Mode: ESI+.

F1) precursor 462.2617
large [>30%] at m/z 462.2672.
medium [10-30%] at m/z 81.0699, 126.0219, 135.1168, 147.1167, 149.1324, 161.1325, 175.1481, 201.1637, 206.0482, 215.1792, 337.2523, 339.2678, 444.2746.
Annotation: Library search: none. Formula: undetermined. Low-mass fragments fit 161.1325 C12H17+, 149.1324 C11H17+, 147.1167 C11H15+, 135.1168 C10H15+, 81.0699 C6H9+. RT = 13.3 min

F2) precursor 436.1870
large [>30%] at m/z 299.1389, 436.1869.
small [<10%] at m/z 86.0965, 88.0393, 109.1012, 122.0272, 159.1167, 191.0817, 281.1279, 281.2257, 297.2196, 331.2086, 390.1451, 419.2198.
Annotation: Ion formula probably C24H26N3O5+. RT = 13.3 min.
Peaks:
  m/z 86.0965 C5H12N+
  m/z 281.1279 C17H17N2O2+ (C7H9NO3 lost)
  m/z 299.1389 C17H19N2O3+ (C7H7NO2 lost)
  m/z 436.1869 C24H26N3O5+ (precursor)

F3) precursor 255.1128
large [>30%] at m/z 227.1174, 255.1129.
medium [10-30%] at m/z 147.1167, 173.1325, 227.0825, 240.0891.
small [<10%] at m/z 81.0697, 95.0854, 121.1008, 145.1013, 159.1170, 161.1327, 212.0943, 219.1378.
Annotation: C15H15N2O2+; most likely C15H14N2O2 as [M+H]+. No structure assigned. RT = 13.4 min.
Peaks:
  m/z 81.0697 C6H9+ (C9H6N2O2 lost)
  m/z 95.0854 C7H11+ (C8H4N2O2 lost)
  m/z 145.1013 C11H13+ (C4H2N2O2 lost)
  m/z 159.1170 C12H15+ (C3N2O2 lost)
  m/z 212.0943 C13H12N2O+•
  m/z 227.1174 C14H15N2O+ (CO lost)
  m/z 240.0891 C14H12N2O2+•
  m/z 255.1129 C15H15N2O2+ (precursor)

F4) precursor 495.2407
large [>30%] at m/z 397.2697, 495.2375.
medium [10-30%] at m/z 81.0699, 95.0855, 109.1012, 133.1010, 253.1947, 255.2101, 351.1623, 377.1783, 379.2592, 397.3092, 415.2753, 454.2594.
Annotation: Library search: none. Formula: undetermined. Precursor loses HPO3 to 415.2753. Low-mass fragments fit 133.1010 C10H13+, 109.1012 C8H13+, 95.0855 C7H11+, 81.0699 C6H9+. RT = 13.2 min

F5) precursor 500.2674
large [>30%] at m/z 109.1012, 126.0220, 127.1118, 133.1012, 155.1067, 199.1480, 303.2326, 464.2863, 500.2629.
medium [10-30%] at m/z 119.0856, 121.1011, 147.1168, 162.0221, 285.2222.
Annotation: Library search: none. Ranked ion formulas (unconfirmed): C25H42NO7S+, score 0.64. If C25H42NO7S+: peaks explained: 303.2326 C20H31O2+, 285.2222 C20H29O+, 199.1480 C15H19+, 162.0221 C5H8NO3S+, 155.1067 C9H15O2+, 147.1168 C11H15+, 133.1012 C10H13+, 127.1118 C8H15O+, 126.0220 C2H8NO3S+, 121.1011 C9H13+, 119.0856 C9H11+, 109.1012 C8H13+. RT = 13.2 min

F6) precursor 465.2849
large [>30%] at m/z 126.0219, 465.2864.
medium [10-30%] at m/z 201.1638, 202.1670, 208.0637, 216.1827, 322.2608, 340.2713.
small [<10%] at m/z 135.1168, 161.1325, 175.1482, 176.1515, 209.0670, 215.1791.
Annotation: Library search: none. Formula: undetermined. Low-mass fragments fit 161.1325 C12H17+, 135.1168 C10H15+. RT = 13.3 min

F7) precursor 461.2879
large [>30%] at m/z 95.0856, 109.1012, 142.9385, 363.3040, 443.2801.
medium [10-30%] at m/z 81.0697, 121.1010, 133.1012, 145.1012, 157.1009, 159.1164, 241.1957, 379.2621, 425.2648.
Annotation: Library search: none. Formula: undetermined. Low-mass fragments fit 159.1164 C12H15+, 157.1009 C12H13+, 145.1012 C11H13+, 133.1012 C10H13+, 121.1010 C9H13+, 109.1012 C8H13+, 95.0856 C7H11+, 81.0697 C6H9+. RT = 13.2 min

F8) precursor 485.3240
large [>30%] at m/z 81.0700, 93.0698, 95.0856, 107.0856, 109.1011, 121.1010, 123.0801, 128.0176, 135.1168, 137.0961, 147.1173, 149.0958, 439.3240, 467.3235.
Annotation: Ion formula probably C30H45O5+. This scan alone may not settle the call. RT = 13.2 min.
Peaks:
  m/z 81.0700 C6H9+
  m/z 93.0698 C7H9+
  m/z 95.0856 C7H11+
  m/z 107.0856 C8H11+
  m/z 109.1011 C8H13+
  m/z 121.1010 C9H13+
  m/z 123.0801 C8H11O+
  m/z 135.1168 C10H15+
  m/z 137.0961 C9H13O+
  m/z 147.1173 C11H15+
  m/z 149.0958 C10H13O+

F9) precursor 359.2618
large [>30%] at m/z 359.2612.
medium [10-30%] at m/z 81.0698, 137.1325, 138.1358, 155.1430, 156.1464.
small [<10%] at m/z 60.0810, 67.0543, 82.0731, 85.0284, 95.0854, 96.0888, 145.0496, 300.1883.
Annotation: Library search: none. Formula: undetermined. Precursor loses C3H9N to 300.1883. Low-mass fragments fit 155.1430 C10H19O+, 145.0496 C6H9O4+, 137.1325 C10H17+, 95.0854 C7H11+, 85.0284 C4H5O2+, 81.0698 C6H9+, 67.0543 C5H7+, 60.0810 C3H10N+. RT = 13.1 min

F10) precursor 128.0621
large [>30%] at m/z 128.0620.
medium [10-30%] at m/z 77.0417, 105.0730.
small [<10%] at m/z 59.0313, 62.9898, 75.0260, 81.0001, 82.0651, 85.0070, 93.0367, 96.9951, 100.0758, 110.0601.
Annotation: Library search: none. Formula: undetermined. RT = 13.3 min

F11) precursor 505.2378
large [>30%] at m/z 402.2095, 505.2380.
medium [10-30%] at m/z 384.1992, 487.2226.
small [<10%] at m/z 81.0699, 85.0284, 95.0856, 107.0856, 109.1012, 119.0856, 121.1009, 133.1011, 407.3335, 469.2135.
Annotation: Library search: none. Formula: undetermined. Low-mass fragments fit 109.1012 C8H13+, 95.0856 C7H11+. RT = 13.3 min

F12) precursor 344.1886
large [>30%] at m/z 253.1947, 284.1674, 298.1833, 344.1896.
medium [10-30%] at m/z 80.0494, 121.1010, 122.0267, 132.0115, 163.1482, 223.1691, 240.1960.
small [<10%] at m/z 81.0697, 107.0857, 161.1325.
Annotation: C17H30NO4S+; most likely C17H29NO4S as [M+H]+. No structure assigned. RT = 13.3 min.
Peaks:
  m/z 80.0494 C5H6N+
  m/z 81.0697 C6H9+
  m/z 107.0857 C8H11+
  m/z 121.1010 C9H13+
  m/z 122.0267 C3H8NO2S+
  m/z 132.0115 C4H6NO2S+
  m/z 161.1325 C12H17+ (C5H13NO4S lost)
  m/z 163.1482 C12H19+ (C5H11NO4S lost)
  m/z 223.1691 C14H23O2+ (C3H7NO2S lost)
  m/z 240.1960 C14H26NO2+ (C3H4O2S lost)
  m/z 284.1674 C15H26NO2S+ (C2H4O2 lost)
  m/z 298.1833 C16H28NO2S+ (CH2O2 lost)
  m/z 344.1896 C17H30NO4S+ (precursor)

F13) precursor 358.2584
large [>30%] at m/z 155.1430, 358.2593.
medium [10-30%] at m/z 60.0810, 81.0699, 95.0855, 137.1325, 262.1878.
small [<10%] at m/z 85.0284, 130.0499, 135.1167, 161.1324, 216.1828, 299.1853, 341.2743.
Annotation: Ion formula probably C19H36NO5+. RT = 13.2 min.
Peaks:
  m/z 60.0810 C3H10N+
  m/z 81.0699 C6H9+
  m/z 85.0284 C4H5O2+
  m/z 95.0855 C7H11+
  m/z 130.0499 C5H8NO3+
  m/z 135.1167 C10H15+
  m/z 137.1325 C10H17+
  m/z 155.1430 C10H19O+
  m/z 161.1324 C12H17+ (C7H19NO5 lost)
  m/z 299.1853 C16H27O5+ (C3H9N lost)
  m/z 358.2593 C19H36NO5+ (precursor)

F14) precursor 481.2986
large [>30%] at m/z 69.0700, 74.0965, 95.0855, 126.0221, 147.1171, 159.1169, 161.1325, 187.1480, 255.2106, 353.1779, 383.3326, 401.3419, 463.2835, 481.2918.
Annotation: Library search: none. Formula: undetermined. Precursor loses SO3 to 401.3419. Low-mass fragments fit 161.1325 C12H17+, 159.1169 C12H15+, 147.1171 C11H15+, 95.0855 C7H11+, 74.0965 C4H12N+, 69.0700 C5H9+. RT = 13.4 min

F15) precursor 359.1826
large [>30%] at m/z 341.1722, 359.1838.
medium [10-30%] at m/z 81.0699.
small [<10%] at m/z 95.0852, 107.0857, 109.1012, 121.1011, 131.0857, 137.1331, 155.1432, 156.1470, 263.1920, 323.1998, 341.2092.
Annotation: C19H28NaO5+; most likely C19H28O5 as [M+Na]+. No structure assigned. RT = 13.2 min.
Peaks:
  m/z 81.0699 C6H9+
  m/z 95.0852 C7H11+
  m/z 107.0857 C8H11+
  m/z 109.1012 C8H13+
  m/z 121.1011 C9H13+
  m/z 131.0857 C10H11+
  m/z 137.1331 C10H17+
  m/z 155.1432 C10H19O+
  m/z 341.1722 C19H26NaO4+ (H2O lost)
  m/z 359.1838 C19H28NaO5+ (precursor)

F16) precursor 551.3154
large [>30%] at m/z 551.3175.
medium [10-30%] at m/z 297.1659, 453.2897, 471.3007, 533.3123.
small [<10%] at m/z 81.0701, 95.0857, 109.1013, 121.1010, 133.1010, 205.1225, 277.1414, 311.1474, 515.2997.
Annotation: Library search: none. Formula: undetermined. Low-mass fragments fit 133.1010 C10H13+, 121.1010 C9H13+, 109.1013 C8H13+, 95.0857 C7H11+, 81.0701 C6H9+. RT = 13.3 min

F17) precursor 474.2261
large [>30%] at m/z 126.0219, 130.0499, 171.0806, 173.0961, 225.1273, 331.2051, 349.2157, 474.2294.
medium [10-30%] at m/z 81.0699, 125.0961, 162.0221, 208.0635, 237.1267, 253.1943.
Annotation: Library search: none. Ranked ion formulas (unconfirmed): C21H36N3O7S+, score 0.49. Low-mass fragments fit 130.0499 C5H8NO3+, 125.0961 C8H13O+, 81.0699 C6H9+. RT = 13.2 min

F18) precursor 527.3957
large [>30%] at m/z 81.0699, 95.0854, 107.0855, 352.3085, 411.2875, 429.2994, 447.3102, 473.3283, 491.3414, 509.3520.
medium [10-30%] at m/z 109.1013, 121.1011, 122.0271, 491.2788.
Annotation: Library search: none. Formula: undetermined. Low-mass fragments fit 121.1011 C9H13+, 109.1013 C8H13+, 107.0855 C8H11+, 95.0854 C7H11+, 81.0699 C6H9+. RT = 13.4 min

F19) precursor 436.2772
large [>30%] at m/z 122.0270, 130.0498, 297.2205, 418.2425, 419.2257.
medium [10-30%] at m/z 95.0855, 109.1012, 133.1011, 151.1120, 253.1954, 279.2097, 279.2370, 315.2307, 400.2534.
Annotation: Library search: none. Formula: undetermined. Low-mass fragments fit 151.1120 C10H15O+, 133.1011 C10H13+, 130.0498 C5H8NO3+, 109.1012 C8H13+, 95.0855 C7H11+. RT = 13.1 min

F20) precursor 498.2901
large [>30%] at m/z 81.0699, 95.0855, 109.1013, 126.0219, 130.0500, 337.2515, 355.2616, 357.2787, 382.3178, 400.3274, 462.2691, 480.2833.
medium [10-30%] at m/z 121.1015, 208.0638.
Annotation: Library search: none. Formula: undetermined. Precursor loses 2 H2O to 462.2691. Low-mass fragments fit 130.0500 C5H8NO3+, 121.1015 C9H13+, 109.1013 C8H13+, 95.0855 C7H11+, 81.0699 C6H9+. RT = 13.3 min

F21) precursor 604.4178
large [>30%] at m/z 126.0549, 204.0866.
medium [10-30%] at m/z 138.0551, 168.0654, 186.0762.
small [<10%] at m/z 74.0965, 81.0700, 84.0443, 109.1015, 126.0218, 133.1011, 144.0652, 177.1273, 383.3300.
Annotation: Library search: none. Ranked ion formulas (unconfirmed): C33H59NNaO7+, score 0.16. Low-mass fragments fit 168.0654 C8H10NO3+, 138.0551 C7H8NO2+, 126.0549 C6H8NO2+, 84.0443 C4H6NO+, 74.0965 C4H12N+. RT = 13.2 min

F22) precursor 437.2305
large [>30%] at m/z 107.0855, 339.1592, 391.2260, 419.2201, 437.2331.
medium [10-30%] at m/z 81.0699, 95.0855, 109.1012, 121.1011, 147.1170, 159.1167, 293.1538, 311.1276, 401.3054.
Annotation: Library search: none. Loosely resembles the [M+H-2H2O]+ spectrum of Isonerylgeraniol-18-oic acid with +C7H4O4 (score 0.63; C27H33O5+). Ranked ion formulas (unconfirmed): C27H33O5+, score 0.82. If C27H33O5+: assigned ions: 419.2201 C27H31O4+, 391.2260 C26H31O3+, 339.1592 C21H23O4+, 311.1276 C19H19O4+, 293.1538 C20H21O2+, 159.1167 C12H15+, 147.1170 C11H15+, 121.1011 C9H13+, 109.1012 C8H13+, 107.0855 C8H11+, 95.0855 C7H11+, 81.0699 C6H9+. Precursor loses H2O to 419.2201, CH2O2 to 391.2260. RT = 13.1 min

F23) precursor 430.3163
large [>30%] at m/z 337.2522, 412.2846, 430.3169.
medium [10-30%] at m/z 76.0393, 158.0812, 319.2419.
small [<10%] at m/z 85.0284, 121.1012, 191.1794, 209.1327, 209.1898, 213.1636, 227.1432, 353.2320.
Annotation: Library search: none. Formula: undetermined. Low-mass fragments fit 158.0812 C7H12NO3+, 121.1012 C9H13+, 85.0284 C4H5O2+, 76.0393 C2H6NO2+. RT = 13.4 min

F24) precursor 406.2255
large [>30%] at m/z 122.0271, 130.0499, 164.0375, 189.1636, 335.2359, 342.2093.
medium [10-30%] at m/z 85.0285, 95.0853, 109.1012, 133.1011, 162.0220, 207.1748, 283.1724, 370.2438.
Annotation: Ion formula probably C19H36NO6S+. RT = 13.3 min.
Peaks:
  m/z 85.0285 C4H5O2+
  m/z 95.0853 C7H11+
  m/z 109.1012 C8H13+
  m/z 122.0271 C3H8NO2S+
  m/z 130.0499 C5H8NO3+
  m/z 133.1011 C10H13+
  m/z 162.0220 C5H8NO3S+
  m/z 164.0375 C5H10NO3S+
  m/z 189.1636 C14H21+
  m/z 207.1748 C14H23O+ (C5H13NO5S lost)
  m/z 283.1724 C16H27O2S+ (C3H9NO4 lost)
  m/z 342.2093 C18H32NO3S+ (CH2O2 + H2O lost)

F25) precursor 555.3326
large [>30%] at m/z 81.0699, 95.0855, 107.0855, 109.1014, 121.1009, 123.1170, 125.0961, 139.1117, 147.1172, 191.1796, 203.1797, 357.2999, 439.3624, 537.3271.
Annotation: Ion formula probably C30H51O7S+. RT = 13.1 min.
Peaks:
  m/z 81.0699 C6H9+
  m/z 95.0855 C7H11+
  m/z 107.0855 C8H11+
  m/z 109.1014 C8H13+
  m/z 121.1009 C9H13+
  m/z 123.1170 C9H15+
  m/z 125.0961 C8H13O+
  m/z 139.1117 C9H15O+
  m/z 147.1172 C11H15+
  m/z 191.1796 C14H23+
  m/z 203.1797 C15H23+
  m/z 357.2999 C21H41O4+ (C9H10O3S lost)

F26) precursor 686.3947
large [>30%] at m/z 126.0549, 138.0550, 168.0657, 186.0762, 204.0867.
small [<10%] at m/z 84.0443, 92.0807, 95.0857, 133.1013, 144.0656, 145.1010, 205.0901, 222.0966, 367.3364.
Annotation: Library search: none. Formula: undetermined. Low-mass fragments fit 168.0657 C8H10NO3+, 144.0656 C6H10NO3+, 138.0550 C7H8NO2+, 126.0549 C6H8NO2+, 84.0443 C4H6NO+. RT = 13.1 min

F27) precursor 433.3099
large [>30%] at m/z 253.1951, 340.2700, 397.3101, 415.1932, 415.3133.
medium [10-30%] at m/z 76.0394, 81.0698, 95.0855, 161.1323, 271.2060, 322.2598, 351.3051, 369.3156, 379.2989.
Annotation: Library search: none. Formula: undetermined. Low-mass fragments fit 161.1323 C12H17+, 95.0855 C7H11+, 81.0698 C6H9+, 76.0394 C2H6NO2+. RT = 13.3 min

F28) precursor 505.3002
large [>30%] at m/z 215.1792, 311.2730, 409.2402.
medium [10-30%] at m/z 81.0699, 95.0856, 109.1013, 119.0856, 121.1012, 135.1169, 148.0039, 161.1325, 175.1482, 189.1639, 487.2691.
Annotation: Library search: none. Formula: undetermined. Low-mass fragments fit 161.1325 C12H17+, 135.1169 C10H15+, 121.1012 C9H13+, 119.0856 C9H11+, 109.1013 C8H13+, 95.0856 C7H11+, 81.0699 C6H9+. RT = 13.4 min

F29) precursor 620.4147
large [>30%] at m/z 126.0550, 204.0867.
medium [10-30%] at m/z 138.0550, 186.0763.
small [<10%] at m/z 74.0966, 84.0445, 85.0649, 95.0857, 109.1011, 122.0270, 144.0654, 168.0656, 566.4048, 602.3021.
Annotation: Ion formula probably C35H58NO8+. RT = 13.1 min.
Peaks:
  m/z 84.0445 C4H6NO+
  m/z 126.0550 C6H8NO2+
  m/z 138.0550 C7H8NO2+
  m/z 168.0656 C8H10NO3+
  m/z 186.0763 C8H12NO4+
  m/z 204.0867 C8H14NO5+

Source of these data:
Organism or sample type: Homo sapiens
Method: LC-MS/MS positive, data-dependent MS2 setting IE1
Material: meconium
Dataset: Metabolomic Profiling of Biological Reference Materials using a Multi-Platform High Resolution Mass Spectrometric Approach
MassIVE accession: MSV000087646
